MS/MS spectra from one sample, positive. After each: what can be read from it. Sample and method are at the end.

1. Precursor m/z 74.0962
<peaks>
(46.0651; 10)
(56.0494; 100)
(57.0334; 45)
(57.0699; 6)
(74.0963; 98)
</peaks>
Best ion formula, uncertain: C4H12N+. The spectrum may be mixed. RT = 17.6 min Energy setting: 50.

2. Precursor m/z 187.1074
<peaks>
(45.8585; 14)
(52.8445; 12)
(67.6886; 17)
(70.0650; 100) = C4H8N+
(90.6230; 15)
(91.7596; 16)
(154.1103; 14)
</peaks>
Ion formula C8H15N2O3+; adduct and structure open. Class: Carboxylic acids and derivatives. This scan alone may not settle the call. RT = 17.7 min Energy setting: 50.
Structure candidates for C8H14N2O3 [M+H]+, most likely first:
  Alanyl-proline, CC(N)C(=O)N1CCCC1C(=O)O: 11%
  Methyl prolylglycinate, COC(=O)CNC(=O)C1CCCN1: 6%
  not listed: 83%

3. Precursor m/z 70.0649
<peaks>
(41.0386; 1) = C3H5+ loss of CH3N
(43.0541; 1) = C3H7+ loss of HCN
(68.0493; 1)
(70.0650; 100) = precursor
</peaks>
Ion formula C4H8N+; adduct and structure open. RT = 17.7 min Energy setting: 50.

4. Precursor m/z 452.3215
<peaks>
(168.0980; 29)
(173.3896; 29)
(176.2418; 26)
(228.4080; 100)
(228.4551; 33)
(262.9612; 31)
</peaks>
Best ion formula, uncertain: C22H46NO8+. This scan alone may not settle the call. Much of the strong signal is not assigned to this ion. RT = 17.6 min Energy setting: 50.

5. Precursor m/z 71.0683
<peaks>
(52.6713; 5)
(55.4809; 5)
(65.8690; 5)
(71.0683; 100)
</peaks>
Ion formula C4H8N+; adduct and structure open. What was isolated is the M+1 isotope of that ion. RT = 17.8 min Energy setting: 50.

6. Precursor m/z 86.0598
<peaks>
(41.0385; 37) = C3H5+ loss of CH3NO
(42.0337; 7) = C2H4N+ loss of C2H4O
(43.0541; 30) = C3H7+ loss of HNCO
(44.0494; 100) = C2H6N+ loss of C2H2O
(57.0572; 7)
(58.0649; 3)
(69.0334; 4)
(69.0697; 49)
(86.0600; 9) = precursor
</peaks>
C4H8NO+; most likely C4H7NO as [M+H]+. No structure assigned. The spectrum may be mixed. RT = 17.6 min Energy setting: 50.
Structure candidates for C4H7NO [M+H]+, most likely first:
  pyrrolidin-3-one, O=C1CCNC1: 10%
  2-methylazetidin-3-one, CC1NCC1=O: 3%
  not listed: 87%

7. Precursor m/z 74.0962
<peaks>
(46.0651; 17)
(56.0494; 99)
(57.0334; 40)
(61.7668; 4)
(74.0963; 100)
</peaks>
C4H12N+; most likely C4H11N as [M+H]+. No structure assigned. The spectrum may be mixed. RT = 17.7 min Energy setting: 50.

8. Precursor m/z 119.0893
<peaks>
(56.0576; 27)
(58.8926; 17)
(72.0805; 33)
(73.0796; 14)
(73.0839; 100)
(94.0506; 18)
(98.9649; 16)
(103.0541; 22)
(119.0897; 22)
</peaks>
Precursor loses CH2O2 to 73.0839. Formula: undetermined. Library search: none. RT = 17.7 min Energy setting: 50.

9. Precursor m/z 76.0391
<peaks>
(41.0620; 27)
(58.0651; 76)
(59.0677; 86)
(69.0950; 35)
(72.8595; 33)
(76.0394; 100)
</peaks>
Best ion formula, uncertain: C2H6NO2+. This scan alone may not settle the call. Much of the strong signal is not assigned to this ion. RT = 17.7 min Energy setting: 50.

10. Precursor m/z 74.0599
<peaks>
(45.8789; 4)
(45.9829; 4)
(46.0651; 7) = C2H8N+ loss of CO
(56.0494; 77) = C3H6N+ loss of H2O
(57.0334; 34) = C3H5O+ loss of NH3
(57.0696; 4)
(66.1646; 3)
(74.0599; 100) = precursor
</peaks>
Ion formula C3H8NO+; adduct and structure open. Possibly formed in the source. RT = 17.6 min Energy setting: 50.

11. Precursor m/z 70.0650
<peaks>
(41.0385; 1) = C3H5+ loss of CH3N
(43.0541; 1) = C3H7+ loss of HCN
(68.0493; 1)
(70.0650; 100) = precursor
</peaks>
Ion formula C4H8N+; adduct and structure open. RT = 17.6 min Energy setting: 50.

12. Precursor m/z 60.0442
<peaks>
(42.0337; 8) = C2H4N+ loss of H2O
(43.0177; 38) = C2H3O+ loss of NH3
(46.7495; 2)
(49.0148; 2)
(53.0009; 2)
(60.0443; 100) = precursor
</peaks>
[M+H]+ of C2H5NO, probably Acetamide, CC(N)=O. Class: Carboximidic acids and derivatives. RT = 17.7 min Energy setting: 50.
Structure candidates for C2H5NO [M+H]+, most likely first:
  Acetamide, CC(N)=O: 81%
  not listed: 19%

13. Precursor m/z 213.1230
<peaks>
(58.0652; 100) = C3H8N+
(70.0652; 53) = C4H8N+
(131.0054; 29)
(139.1235; 53) = C8H15N2+ loss of C2H2O3
(167.1177; 31) = C9H15N2O+ loss of CH2O2
(213.1247; 37) = precursor
</peaks>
C10H17N2O3+; most likely C10H16N2O3 as [M+H]+. No structure assigned. Class: Carboxylic acids and derivatives. RT = 17.6 min Energy setting: 50.
Structure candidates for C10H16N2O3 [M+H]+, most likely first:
  Pro-Pro, O=C(O)C1CCCN1C(=O)C1CCCN1: 13%
  not listed: 87%

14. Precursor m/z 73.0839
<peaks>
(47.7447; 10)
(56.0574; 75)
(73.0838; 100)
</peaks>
Ion formula C4H10N+; adduct and structure open. What was isolated is the M+1 isotope of that ion. RT = 17.7 min Energy setting: 50.

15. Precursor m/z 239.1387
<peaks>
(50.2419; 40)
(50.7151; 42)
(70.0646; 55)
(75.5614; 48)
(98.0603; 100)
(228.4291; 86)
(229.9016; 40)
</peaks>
C12H19N2O3+; most likely C12H18N2O3 as [M+H]+. No structure assigned. Much of the strong signal is not assigned to this ion. RT = 17.7 min Energy setting: 50.

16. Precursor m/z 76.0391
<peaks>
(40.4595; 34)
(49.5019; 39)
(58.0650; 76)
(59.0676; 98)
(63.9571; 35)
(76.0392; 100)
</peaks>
Best ion formula, uncertain: C2H6NO2+. This scan alone may not settle the call. Much of the strong signal is not assigned to this ion. RT = 17.6 min Energy setting: 50.

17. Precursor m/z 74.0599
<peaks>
(40.4815; 4)
(40.6775; 3)
(46.0651; 11) = C2H8N+ loss of CO
(56.0494; 76) = C3H6N+ loss of H2O
(57.0335; 37) = C3H5O+ loss of NH3
(74.0599; 100) = precursor
</peaks>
C3H8NO+; most likely C3H7NO as [M+H]+. No structure assigned. RT = 17.7 min Energy setting: 50.
Structure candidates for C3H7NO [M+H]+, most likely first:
  Aminoacetone, CC(=O)CN: 39%
  Propanamide, CCC(N)=O: 9%
  2-aminoprop-2-en-1-ol, C=C(N)CO: 3%
  not listed: 49%

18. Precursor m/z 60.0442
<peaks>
(42.0337; 9) = C2H4N+ loss of H2O
(43.0177; 40) = C2H3O+ loss of NH3
(55.5041; 2)
(60.0443; 100) = precursor
</peaks>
[M+H]+ of C2H5NO, probably Acetamide, CC(N)=O. Class: Carboximidic acids and derivatives. RT = 17.6 min Energy setting: 50.
Structure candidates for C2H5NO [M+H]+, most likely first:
  Acetamide, CC(N)=O: 81%
  not listed: 19%

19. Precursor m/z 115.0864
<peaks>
(70.0650; 100) = C4H8N+ loss of CH3NO
(115.0866; 13) = precursor
</peaks>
Ion formula C5H11N2O+; adduct and structure open. This scan alone may not settle the call. RT = 17.7 min Energy setting: 50.
Structure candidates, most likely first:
  3-aminopiperidin-2-one, NC1CCCNC1=O as [M+H]+: 31%
  Ornithine, NCCCC(N)C(=O)O as [M+H-H2O]+: 25%
  prolinamide, NC(=O)C1CCCN1 as [M+H]+: 6%
  not listed: 38%

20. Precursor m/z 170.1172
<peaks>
(68.4536; 44)
(70.0651; 100) = C4H8N+
(117.4917; 48)
(170.1178; 75) = precursor
</peaks>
C9H16NO2+; most likely C9H15NO2 as [M+H]+. No structure assigned. This scan alone may not settle the call. The spectrum may be mixed. RT = 17.6 min Energy setting: 50.

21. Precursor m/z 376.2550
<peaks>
(60.9435; 8)
(84.0807; 100) = C5H10N+
(92.6577; 7)
(129.1019; 81) = C6H13N2O+
(228.4017; 30)
(228.4341; 28)
</peaks>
C16H34N5O5+; most likely C16H33N5O5 as [M+H]+. No structure assigned. RT = 17.7 min Energy setting: 50.
Structure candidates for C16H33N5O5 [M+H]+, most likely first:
  Lys-Lys-Thr, CC(O)C(NC(=O)C(CCCCN)NC(=O)C(N)CCCCN)C(=O)O: 30%
  threonyllysyllysine, CC(O)C(N)C(=O)NC(CCCCN)C(=O)NC(CCCCN)C(=O)O: 7%
  lysylthreonyllysine, CC(O)C(NC(=O)C(N)CCCCN)C(=O)NC(CCCCN)C(=O)O: 6%
  not listed: 57%

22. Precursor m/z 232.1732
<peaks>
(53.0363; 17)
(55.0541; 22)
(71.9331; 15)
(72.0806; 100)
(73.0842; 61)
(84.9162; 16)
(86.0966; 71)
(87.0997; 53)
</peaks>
Tentatively ValylIsoleucine, CCC(C)C(NC(=O)C(N)C(C)C)C(=O)O or a related isomer (C11H22N2O3, [M+H]+). Class: Carboxylic acids and derivatives. What was isolated is the M+1 isotope of that ion. RT = 17.6 min Energy setting: 50.

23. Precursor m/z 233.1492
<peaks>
(56.0494; 35) = C3H6N+
(70.0650; 14) = C4H8N+
(72.0808; 16) = C4H10N+
(74.0600; 100) = C3H8NO+
(86.0963; 68) = C5H12N+
(117.9134; 14)
(132.1017; 20) = C6H14NO2+
(165.8686; 13)
</peaks>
C10H21N2O4+; most likely C10H20N2O4 as [M+H]+. No structure assigned. RT = 17.6 min Energy setting: 50.
Structure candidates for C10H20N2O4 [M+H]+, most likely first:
  Threonylleucine, CC(C)CC(NC(=O)C(N)C(C)O)C(=O)O: 30%
  Thr-Ile, CCC(C)C(NC(=O)C(N)C(C)O)C(=O)O: 10%
  not listed: 60%

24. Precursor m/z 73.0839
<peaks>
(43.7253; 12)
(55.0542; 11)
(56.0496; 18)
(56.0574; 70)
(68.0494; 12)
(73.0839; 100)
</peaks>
Ion formula C4H10N+; adduct and structure open. What was isolated is the M+1 isotope of that ion. RT = 17.6 min Energy setting: 50.

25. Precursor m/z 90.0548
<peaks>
(44.0494; 100) = C2H6N+ loss of CH2O2
(90.0548; 4) = precursor
</peaks>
[M+H]+ of C3H7NO2; best candidate, uncertain: Alanine, CC(N)C(=O)O. Class: Carboxylic acids and derivatives. RT = 17.7 min Energy setting: 50.
Structure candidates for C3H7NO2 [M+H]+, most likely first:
  Alanine, CC(N)C(=O)O: 51%
  Sarcosine, CNCC(=O)O: 13%
  not listed: 36%

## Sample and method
Source: Escherichia coli
Mass spectrometer: Thermo Orbitrap Exploris 240
Material: culture supernatant
Treatment: untreated growth control
Time: 2 h
Strain: clinical isolate
This injection: sample source: E coli bacteria medium supernatant
Data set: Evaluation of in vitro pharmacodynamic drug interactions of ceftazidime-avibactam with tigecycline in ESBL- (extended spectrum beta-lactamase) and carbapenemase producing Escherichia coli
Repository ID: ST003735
